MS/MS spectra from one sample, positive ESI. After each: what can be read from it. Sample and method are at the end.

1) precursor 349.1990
81.070: 2 (C6H9+)
85.065: 2 (C5H9O+)
95.049: 2 (C6H7O+)
95.086: 2 (C7H11+)
107.086: 3 (C8H11+)
109.101: 2 (C8H13+)
123.044: 2 (C7H7O2+)
135.081: 2 (C9H11O+)
145.102: 2 (C11H13+)
154.050: 2
163.073: 4 (C8H12NaO2+ loss of C10H18O3)
181.086: 4 (C10H13O3+ loss of C8H17NaO2)
182.045: 4
330.172: 2
330.213: 3
331.189: 11 (C18H28NaO4+ loss of H2O)
332.191: 2
349.199: 100 (C18H30NaO5+ (precursor))
ID: Tentative composition C18H30NaO5+. Confidence 0.59. RT 4.0 min.

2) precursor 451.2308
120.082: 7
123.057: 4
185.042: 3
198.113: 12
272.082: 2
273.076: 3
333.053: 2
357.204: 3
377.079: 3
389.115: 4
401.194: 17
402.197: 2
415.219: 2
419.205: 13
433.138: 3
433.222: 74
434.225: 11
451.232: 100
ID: Composition C22H36NaO8+; not identified further. A better scan would help confirm this. RT 4.0 min.

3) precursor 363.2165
87.044: 50 (C4H7O2+)
107.086: 36 (C8H11+)
109.101: 38 (C8H13+)
119.086: 46 (C9H11+)
123.044: 39 (C7H7O2+)
145.101: 82 (C11H13+)
147.117: 60 (C11H15+)
150.091: 93
159.117: 53 (C12H15+)
163.073: 89
168.102: 100
177.089: 64
187.148: 98 (C14H19+ loss of C7H12O5)
197.081: 52 (C10H13O4+ loss of C11H18O)
201.164: 57 (C15H21+ loss of C6H10O5)
207.099: 76
327.195: 65 (C21H27O3+ loss of 2 H2O)
345.207: 98 (C21H29O4+ loss of H2O)
ID: Likely formula C21H30O5 ([M+H]+, ion C21H31O5+). Confidence 0.80. RT 4.0 min.

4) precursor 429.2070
170.118: 5 (C9H16NO2+)
182.118: 4 (C10H16NO2+)
214.108: 16 (C10H16NO4+)
305.133: 3
337.160: 4
358.238: 3
367.170: 100 (C13H24N6NaO5+ loss of C2H6O2)
368.173: 11
394.274: 3
412.285: 13
429.202: 2
ID: Likely formula C15H30N6O7 ([M+Na]+, ion C15H30N6NaO7+). This ion alone may not settle the call. Confidence 0.70. RT 4.0 min.

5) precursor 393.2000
149.024: 2 (C8H5O3+)
163.073: 2 (C8H12NaO2+)
167.068: 1 (C7H12NaO3+)
177.089: 2 (C9H14NaO2+)
183.074: 2 (C6H12N2NaO3+)
198.113: 3 (C10H16NO3+ loss of C8H14NNaO3)
207.099: 2 (C10H16NaO3+ loss of C8H14N2O3)
220.095: 4 (C10H15NNaO3+ loss of C8H15NO3)
235.130: 2
238.105: 2 (C10H17NNaO4+ loss of C8H13NO2)
267.132: 1 (C11H20N2NaO4+ loss of C7H10O2)
275.038: 2
288.157: 8 (C15H23NNaO3+ loss of C3H7NO3)
306.168: 2 (C15H25NNaO4+ loss of C3H5NO2)
309.142: 12 (C13H22N2NaO5+ loss of C5H8O)
337.137: 3 (C14H22N2NaO6+ loss of C4H8)
375.186: 2
393.199: 100 (C18H30N2NaO6+ (precursor))
ID: Likely formula C18H30N2O6 ([M+Na]+, ion C18H30N2NaO6+). A better scan would help confirm this. Confidence 0.72. RT 4.0 min.
Structure candidates for C18H30N2O6 [M+Na]+, most likely first: CC(C)OCCOCc1ccc(OCC(O)CN(N=O)C(C)C)cc1O (in silico): 0.06; CC(C)OCCOCc1ccc(OCC(O)CN(N=O)C(C)C)c(O)c1 (in silico): 0.03; CC(CO)OCCOCc1ccc(OCC(O)CN(N=O)C(C)C)cc1 (in silico): 0.03; something else: 0.88

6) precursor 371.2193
90.055: 39 (C3H8NO2+)
95.086: 16 (C7H11+)
97.101: 68 (C7H13+)
115.087: 18 (C5H11N2O+)
123.080: 36 (C8H11O+)
125.096: 30 (C8H13O+)
129.055: 18 (C6H9O3+)
142.086: 23 (C7H12NO2+)
153.055: 20 (C8H9O3+)
161.092: 37 (C6H13N2O3+)
165.128: 31 (C11H17O+)
167.143: 29 (C11H19O+)
186.076: 21 (C8H12NO4+ loss of C10H19NO2)
223.133: 17 (C13H19O3+ loss of C5H12N2O3)
266.175: 59 (C15H24NO3+ loss of C3H7NO3)
282.170: 29 (C15H24NO4+ loss of C3H7NO2)
300.181: 66 (C15H26NO5+ loss of C3H5NO)
371.219: 100 (C18H31N2O6+ (precursor))
ID: Tentative composition C18H31N2O6+. This ion alone may not settle the call. Confidence 0.61. RT 4.0 min.

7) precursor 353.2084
95.086: 46 (C7H11+)
97.101: 16 (C7H13+)
111.044: 17 (C6H7O2+)
112.076: 13 (C6H10NO+)
115.087: 10 (C5H11N2O+)
123.081: 100 (C8H11O+)
140.071: 37 (C7H10NO2+)
141.066: 39 (C6H9N2O2+)
142.086: 28 (C7H12NO2+)
150.091: 32 (C9H12NO+)
161.093: 11
165.128: 68 (C11H17O+ loss of C7H12N2O4)
187.072: 16 (C7H11N2O4+ loss of C11H18O)
257.114: 19 (C11H17N2O5+ loss of C7H12)
264.160: 49 (C15H22NO3+ loss of C3H7NO2)
272.068: 71
293.175: 12 (C17H25O4+ loss of CH4N2O)
313.105: 82
ID: Tentative composition C18H29N2O5+. A better scan would help confirm this. Confidence 0.78. RT 4.1 min.

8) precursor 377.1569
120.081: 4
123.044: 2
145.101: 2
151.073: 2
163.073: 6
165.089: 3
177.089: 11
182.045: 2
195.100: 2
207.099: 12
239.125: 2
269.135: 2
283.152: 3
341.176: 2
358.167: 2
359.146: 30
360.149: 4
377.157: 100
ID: Precursor loses H2O to 359.146. Formula candidates: C18H26NaO7+ (77% of fragment height). The first would be C18H26O7 as [M+Na]+. Under C18H26NaO7+: peaks explained: 359.146 C18H24NaO6+, 269.135 C12H22NaO5+, 239.125 C11H20NaO4+, 207.099 C10H16NaO3+, 195.100 C9H16NaO3+, 177.089 C9H14NaO2+, 165.089 C8H14NaO2+, 163.073 C8H12NaO2+, 151.073 C7H12NaO2+, 145.101 C11H13+, 123.044 C7H7O2+. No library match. RT 4.1 min.

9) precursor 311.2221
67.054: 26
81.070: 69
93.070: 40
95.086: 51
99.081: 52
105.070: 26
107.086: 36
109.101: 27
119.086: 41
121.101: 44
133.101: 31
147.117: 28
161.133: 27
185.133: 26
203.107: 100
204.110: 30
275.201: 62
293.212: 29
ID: Precursor loses H2O to 293.212, 2 H2O to 275.201. Formula candidates: C18H31O4+ (83% of fragment height). Under C18H31O4+: fragment formulas: 293.212 C18H29O3+, 275.201 C18H27O2+, 161.133 C12H17+, 147.117 C11H15+, 133.101 C10H13+, 121.101 C9H13+, 119.086 C9H11+, 109.101 C8H13+, 107.086 C8H11+, 105.070 C8H9+, 99.081 C6H11O+, 95.086 C7H11+, 93.070 C7H9+, 81.070 C6H9+, 67.054 C5H7+. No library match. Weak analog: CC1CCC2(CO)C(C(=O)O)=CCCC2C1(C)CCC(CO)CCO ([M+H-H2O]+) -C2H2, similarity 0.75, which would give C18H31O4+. RT 4.1 min.

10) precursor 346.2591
60.045: 100 (C2H6NO+)
99.081: 4 (C6H11O+)
109.101: 7 (C8H13+)
119.086: 3
123.044: 3
139.112: 7 (C9H15O+)
141.055: 4
142.123: 5 (C8H16NO+)
147.117: 5 (C11H15+ loss of C7H21NO5)
155.107: 7 (C9H15O2+ loss of C9H21NO3)
173.117: 21 (C9H17O3+ loss of C9H19NO2)
177.089: 3
196.134: 3
216.102: 6
232.155: 11 (C11H22NO4+ loss of C7H14O)
233.129: 4
329.211: 5
346.259: 24 (C18H36NO5+ (precursor))
ID: Tentative composition C18H36NO5+. This ion alone may not settle the call. Confidence 0.72. RT 4.1 min.

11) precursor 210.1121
81.070: 4
106.065: 4
107.086: 4
110.060: 4
112.039: 18 (C5H6NO2+ loss of C6H10O)
137.060: 10 (C8H9O2+ loss of C3H7NO)
150.055: 5 (C8H8NO2+ loss of C3H8O)
150.091: 30 (C9H12NO+ loss of C2H4O2)
151.039: 4 (C8H7O3+ loss of C3H9N)
151.112: 8 (C10H15O+ loss of CHNO2)
154.050: 100 (C7H8NO3+ loss of C4H8)
155.054: 4
164.070: 4 (C9H10NO2+ loss of C2H6O)
168.065: 16 (C8H10NO3+ loss of C3H6)
178.086: 4
182.081: 7 (C9H12NO3+ loss of C2H4)
191.143: 6
210.113: 43 (C11H16NO3+ (precursor))
ID: Likely formula C11H15NO3 ([M+H]+, ion C11H16NO3+). Confidence 0.89. RT 4.1 min.

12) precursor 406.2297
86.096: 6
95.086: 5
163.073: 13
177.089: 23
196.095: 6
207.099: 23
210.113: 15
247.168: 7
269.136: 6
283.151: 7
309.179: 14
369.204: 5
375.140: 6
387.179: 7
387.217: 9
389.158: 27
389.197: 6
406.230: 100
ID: Small ions: 95.086 C7H11+, 86.096 C5H12N+. Often a marker: 86.096 (leucine or isoleucine immonium); isomers are possible. No confident formula. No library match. RT 4.1 min.

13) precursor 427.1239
57.034: 13 (C3H5O+)
83.049: 5 (C5H7O+)
93.070: 9 (C7H9+)
97.065: 5 (C6H9O+)
111.081: 4
121.065: 8 (C8H9O+)
125.060: 100 (C7H9O2+)
126.063: 5
135.044: 5 (C8H7O2+)
135.081: 6 (C9H11O+)
139.076: 45 (C8H11O2+)
153.055: 12 (C8H9O3+)
163.075: 29 (C10H11O2+)
165.091: 4 (C10H13O2+)
181.086: 57 (C10H13O3+)
182.093: 7
215.128: 8 (C11H19O4+)
247.046: 11 (C10H15O3S2+ loss of C10H12O3)
ID: Tentative composition C20H27O6S2+. This ion alone may not settle the call. Confidence 0.64. RT 4.1 min.

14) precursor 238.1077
55.055: 2
101.060: 3
125.023: 4
125.060: 3
138.055: 24 (C7H8NO2+ loss of C5H8O2)
139.039: 4
139.075: 2
142.050: 4
150.091: 3
153.091: 10 (C9H13O2+ loss of C3H3NO2)
178.086: 4
180.102: 3
181.086: 6 (C10H13O3+ loss of C2H3NO)
198.113: 100
238.108: 16 (C12H16NO4+ (precursor))
ID: Likely formula C12H16NO4 ([M]+, ion C12H16NO4+). Confidence 0.76. RT 4.1 min.
Structure candidates for C12H16NO4 [M]+, most likely first: COC(=O)c1ccc[n+](CCCCC(=O)O)c1 (in silico): 0.12; something else: 0.88

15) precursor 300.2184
133.101: 10 (C10H13+ loss of C6H17NO4)
139.076: 11 (C8H11O2+ loss of C8H19NO2)
147.044: 13 (C9H7O2+ loss of C7H23NO2)
159.117: 43 (C12H15+ loss of C4H15NO4)
161.096: 13 (C11H13O+ loss of C5H17NO3)
163.074: 12
167.107: 18 (C10H15O2+ loss of C6H15NO2)
177.090: 12
179.107: 15
187.148: 19 (C14H19+ loss of C2H11NO4)
189.139: 49
201.164: 16 (C15H21+ loss of CH9NO4)
205.122: 22 (C13H17O2+ loss of C3H13NO2)
247.169: 100 (C16H23O2+ loss of 2 H2O + NH3)
248.173: 10
265.180: 16 (C16H25O3+ loss of H2O + NH3)
272.093: 23
282.197: 21
ID: Tentative composition C16H30NO4+. Confidence 0.57. RT 4.1 min.

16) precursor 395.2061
74.097: 8
81.070: 7 (C6H9+)
95.086: 9 (C7H11+)
107.086: 7 (C8H11+)
123.044: 6 (C7H7O2+)
133.101: 7 (C10H13+)
137.060: 11 (C8H9O2+)
145.101: 7 (C11H13+)
151.075: 8 (C9H11O2+)
159.117: 8 (C12H15+)
179.070: 26 (C10H11O3+)
197.081: 100 (C10H13O4+ loss of C11H18O3)
198.085: 6
198.113: 21
215.091: 14 (C10H15O5+ loss of C11H16O2)
229.159: 9 (C16H21O+ loss of C5H10O6)
247.170: 11 (C16H23O2+ loss of C5H8O5)
387.139: 8
ID: Likely formula C21H30O7 ([M+H]+, ion C21H31O7+). A better scan would help confirm this. Confidence 0.84. RT 4.1 min.
Structure candidates for C21H30O7 [M+H]+, most likely first: Emerone C, Cc1oc(=O)c2c(c1C)OC1(C)C(C2)C(C)C(C)(O)OC1C(O)C(=O)C(C)C: 0.31; something else: 0.69

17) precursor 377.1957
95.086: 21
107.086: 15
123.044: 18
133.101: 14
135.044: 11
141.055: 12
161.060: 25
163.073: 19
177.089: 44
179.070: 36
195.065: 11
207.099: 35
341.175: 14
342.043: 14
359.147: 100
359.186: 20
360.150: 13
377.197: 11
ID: Tentative composition C21H29O6+. RT 4.1 min.

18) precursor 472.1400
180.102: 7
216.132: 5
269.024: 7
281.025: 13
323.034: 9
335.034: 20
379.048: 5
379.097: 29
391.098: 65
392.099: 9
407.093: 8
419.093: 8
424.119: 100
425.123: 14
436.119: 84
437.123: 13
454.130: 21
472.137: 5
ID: Precursor loses H2O to 454.130, 2 H2O to 436.119. No confident formula. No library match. RT 4.1 min.

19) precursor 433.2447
58.065: 100 (C3H8N+)
115.087: 16 (C5H11N2O+)
132.081: 13 (C9H10N+)
134.097: 13 (C9H12N+)
141.066: 15 (C6H9N2O2+)
143.082: 13 (C6H11N2O2+)
160.076: 87 (C10H10NO+)
169.061: 23 (C7H9N2O3+)
171.149: 21 (C9H19N2O+)
199.144: 24 (C10H19N2O2+)
210.160: 13 (C11H20N3O+)
214.119: 50 (C9H16N3O3+)
217.097: 18 (C12H13N2O2+)
238.155: 40 (C12H20N3O2+ loss of C10H13NO3)
302.150: 14 (C16H20N3O3+ loss of C6H13NO2)
312.171: 13 (C18H22N3O2+ loss of C4H11NO3)
327.203: 14 (C15H27N4O4+ loss of C7H6O)
415.234: 25 (C22H31N4O4+ loss of H2O)
ID: [M+H]+ of C22H32N4O5; a weak lead is CC(C)CC1NC(=O)C(C)N(C)C(=O)CNC(=O)C(C(O)c2ccccc2)N(C)C1=O or something close to it. Likely class: Carboxylic acids and derivatives. Confidence 0.66. RT 4.1 min.
Structure candidates for C22H32N4O5 [M+H]+, most likely first: CC(C)CC1NC(=O)C(C)N(C)C(=O)CNC(=O)C(C(O)c2ccccc2)N(C)C1=O: 0.66; something else: 0.34

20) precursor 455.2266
208.069: 1
250.153: 1
292.127: 1
306.142: 2 (C13H21N3NaO4+ loss of C9H11NO)
313.164: 11 (C15H22N4NaO2+ loss of C7H10O3)
314.167: 1
321.190: 5 (C14H26N4NaO3+ loss of C8H6O2)
331.174: 16 (C15H24N4NaO3+ loss of C7H8O2)
332.177: 2
349.185: 36 (C15H26N4NaO4+ loss of C7H6O)
350.188: 4
455.227: 100 (C22H32N4NaO5+ (precursor))
ID: [M+Na]+ of C22H32N4O5; a weak lead is CC(C)CC1NC(=O)C(C)N(C)C(=O)CNC(=O)C(C(O)c2ccccc2)N(C)C1=O or something close to it. Confidence 0.52. RT 4.1 min.
Structure candidates for C22H32N4O5 [M+Na]+, most likely first: CC(C)CC1NC(=O)C(C)N(C)C(=O)CNC(=O)C(C(O)c2ccccc2)N(C)C1=O: 0.52; something else: 0.48

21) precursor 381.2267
107.086: 55 (C8H11+)
123.044: 42 (C7H7O2+)
125.096: 62 (C8H13O+)
141.055: 38 (C7H9O3+)
145.101: 58 (C11H13+)
147.117: 41 (C11H15+)
154.050: 83
177.055: 50 (C10H9O3+)
179.070: 39 (C10H11O3+)
187.148: 38 (C14H19+ loss of C7H14O6)
191.107: 57 (C12H15O2+ loss of C9H18O4)
197.081: 100 (C10H13O4+ loss of C11H20O2)
210.113: 46
327.195: 38 (C21H27O3+ loss of 3 H2O)
341.136: 68
345.206: 61 (C21H29O4+ loss of 2 H2O)
363.219: 83
381.224: 41 (C21H33O6+ (precursor))
ID: Tentative composition C21H33O6+. Confidence 0.57. RT 4.1 min.

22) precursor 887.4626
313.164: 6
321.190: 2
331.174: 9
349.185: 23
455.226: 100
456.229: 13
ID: [2M+Na]+ of C22H32N4O5; a weak lead is CC(C)CC1NC(=O)C(C)N(C)C(=O)CNC(=O)C(C(O)c2ccccc2)N(C)C1=O or something close to it. This ion alone may not settle the call. Confidence 0.59. RT 4.2 min.

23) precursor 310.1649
71.049: 6 (C4H7O+)
79.054: 3
81.070: 5 (C6H9+)
93.070: 4 (C7H9+)
95.086: 7 (C7H11+)
107.086: 3
109.065: 13 (C7H9O+)
119.086: 2
121.101: 4
135.117: 6 (C10H15+ loss of C6H9NO5)
137.060: 15 (C8H9O2+ loss of C8H15NO3)
139.039: 9 (C7H7O3+ loss of C9H17NO2)
203.107: 100 (C13H15O2+ loss of C3H9NO3)
204.110: 8
247.096: 6 (C14H15O4+ loss of C2H9NO)
264.066: 2
273.185: 4
291.196: 4
ID: Likely formula C16H20O5 ([M+NH4]+, ion C16H24NO5+). Confidence 0.81. RT 4.2 min.

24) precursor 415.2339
58.065: 94 (C3H8N+)
86.097: 13 (C5H12N+)
115.087: 15 (C5H11N2O+)
132.081: 17 (C9H10N+)
134.097: 16 (C9H12N+)
141.066: 51 (C6H9N2O2+)
160.076: 100 (C10H10NO+)
169.061: 74 (C7H9N2O3+)
171.149: 21 (C9H19N2O+)
189.102: 12 (C11H13N2O+)
199.144: 14 (C10H19N2O2+)
210.160: 15 (C11H20N3O+)
217.097: 30 (C12H13N2O2+ loss of C10H18N2O2)
238.155: 35 (C12H20N3O2+ loss of C10H11NO2)
256.181: 15 (C16H22N3+ loss of C6H9NO4)
302.150: 21 (C16H20N3O3+ loss of C6H11NO)
312.171: 43 (C18H22N3O2+ loss of C4H9NO2)
415.239: 44 (C22H31N4O4+ (precursor))
ID: [M+H]+ of C22H30N4O4; a weak lead is Tentoxin, CC(C)CC1NC(=O)C(C)N(C)C(=O)CNC(=O)C(=Cc2ccccc2)N(C)C1=O or something close to it. Confidence 0.67. RT 4.2 min.
Structure candidates for C22H30N4O4 [M+H]+, most likely first: Tentoxin, CC(C)CC1NC(=O)C(C)N(C)C(=O)CNC(=O)C(=Cc2ccccc2)N(C)C1=O: 0.67; something else: 0.33

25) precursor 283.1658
84.081: 7 (C5H10N+ loss of C9H13NO4)
90.055: 12 (C3H8NO2+ loss of C11H15NO2)
95.086: 7 (C7H11+ loss of C7H12N2O4)
97.101: 18 (C7H13+ loss of C7H10N2O4)
100.112: 5 (C6H14N+ loss of C8H9NO4)
110.096: 32 (C7H12N+ loss of C7H11NO4)
125.096: 23 (C8H13O+ loss of C6H10N2O3)
139.112: 8 (C9H15O+ loss of C5H8N2O3)
152.034: 6 (C7H6NO3+ loss of C7H17NO)
167.143: 34 (C11H19O+ loss of C3H4N2O3)
177.088: 35
195.138: 6 (C12H19O2+ loss of C2H4N2O2)
207.099: 6
209.165: 34 (C12H21N2O+ loss of C2H2O3)
237.160: 24 (C13H21N2O2+ loss of CH2O2)
255.170: 100 (C13H23N2O3+ loss of CO)
256.174: 8
283.165: 79 (C14H23N2O4+ (precursor))
ID: Likely formula C14H22N2O4 ([M+H]+, ion C14H23N2O4+). A better scan would help confirm this. Confidence 0.77. RT 4.2 min.

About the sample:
Instrument: Q Exactive
Study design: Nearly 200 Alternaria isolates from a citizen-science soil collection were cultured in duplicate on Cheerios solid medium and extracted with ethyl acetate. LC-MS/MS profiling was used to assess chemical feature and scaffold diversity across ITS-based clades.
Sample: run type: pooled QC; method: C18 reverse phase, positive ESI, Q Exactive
Data set: Chemical and Genetic Fungal Diversity
Keywords: LCMS, ALTERNARIA
Repository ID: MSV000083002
